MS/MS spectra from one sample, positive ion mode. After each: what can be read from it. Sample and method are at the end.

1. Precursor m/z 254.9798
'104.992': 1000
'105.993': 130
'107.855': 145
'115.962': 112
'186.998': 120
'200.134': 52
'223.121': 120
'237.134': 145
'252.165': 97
Likely salt cluster ion: C5H7O6Na4+. This scan alone may not settle the call. Confidence 0.93. Retention 10.6 min.

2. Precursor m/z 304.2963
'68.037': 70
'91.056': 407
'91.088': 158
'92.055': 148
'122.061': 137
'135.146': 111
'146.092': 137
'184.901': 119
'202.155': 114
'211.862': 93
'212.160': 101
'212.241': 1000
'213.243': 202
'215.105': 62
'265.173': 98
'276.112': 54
The ion is C21H38N+. Much of the strong signal is not assigned to this ion. Retention 10.5 min.

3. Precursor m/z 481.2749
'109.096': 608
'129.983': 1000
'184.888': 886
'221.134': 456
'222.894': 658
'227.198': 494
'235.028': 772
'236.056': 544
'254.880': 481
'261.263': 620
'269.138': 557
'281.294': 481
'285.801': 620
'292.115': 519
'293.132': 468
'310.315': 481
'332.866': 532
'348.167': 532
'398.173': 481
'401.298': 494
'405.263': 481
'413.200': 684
Ion formula probably C30H38N2NaO2+. Another ion of the same compound would help confirm this. Retention 10.1 min.

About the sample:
Instrument: impact
Study design: Marine sea surface water and sea spray aerosol samples were collected over a period of weeks in a mesocosm-type study (CAICE). Surface water was extracted on C18 or carbon (CARB) solid-phase filters and compared with aerosol samples by LC-MS.
Method: injection 20 uL
Extract: C18 solid-phase filter
Material: sea surface water
Dataset: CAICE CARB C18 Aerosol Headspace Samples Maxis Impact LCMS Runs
Keywords: CAICE
Repository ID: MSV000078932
